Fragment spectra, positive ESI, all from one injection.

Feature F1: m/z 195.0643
165.0546=100 C9H9O3+ (CH2O lost)
135.0439=57 C8H7O2+ (C2H4O2 lost)
89.0596=51
133.0281=36 C8H5O2+ (C2H6O2 lost)
136.0471=33
107.0492=30 C7H7O+ (C3H4O3 lost)
150.0310=28 C8H6O3+•
195.0643=22 precursor
149.0601=21 C9H9O2+ (CH2O2 lost)
153.0543=18 C8H9O3+ (C2H2O lost)
177.0547=16 C10H9O3+ (H2O lost)
79.0544=15 C6H7+
151.0391=15 C8H7O3+ (C2H4O lost)
137.0597=14 C8H9O2+ (C2H2O2 lost)
163.0390=13 C9H7O3+ (CH4O lost)
58.0657=10
125.0597=10 C7H9O2+ (C3H2O2 lost)
133.0861=10
121.0648=9 C8H9O+ (C2H2O3 lost)
149.0960=8
91.0536=7 C7H7+
111.0441=6 C6H7O2+ (C4H4O2 lost)
55.9346=6
Call: C10H11O4+; most likely C10H10O4 as [M+H]+. No structure assigned. Estimated probability 0.79. tR 0.7 min.

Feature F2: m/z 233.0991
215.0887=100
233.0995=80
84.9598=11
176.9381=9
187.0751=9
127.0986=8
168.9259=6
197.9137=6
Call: Candidate ion formulas, none certain: C14H17OS+, score 0.65. Top candidate: [M+H]+ of C14H16OS. Neutral losses: H2O to 215.0887. tR 0.6 min.

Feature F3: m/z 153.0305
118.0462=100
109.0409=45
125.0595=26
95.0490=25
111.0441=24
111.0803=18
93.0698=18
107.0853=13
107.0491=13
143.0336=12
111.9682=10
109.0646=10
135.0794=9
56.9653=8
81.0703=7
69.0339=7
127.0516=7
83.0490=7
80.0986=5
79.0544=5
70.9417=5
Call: Neutral losses: CO2 to 109.0409. Low-mass fragments fit 69.0339 C4H5O+. tR 0.8 min.

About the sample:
Acquired on: Q Exactive
Study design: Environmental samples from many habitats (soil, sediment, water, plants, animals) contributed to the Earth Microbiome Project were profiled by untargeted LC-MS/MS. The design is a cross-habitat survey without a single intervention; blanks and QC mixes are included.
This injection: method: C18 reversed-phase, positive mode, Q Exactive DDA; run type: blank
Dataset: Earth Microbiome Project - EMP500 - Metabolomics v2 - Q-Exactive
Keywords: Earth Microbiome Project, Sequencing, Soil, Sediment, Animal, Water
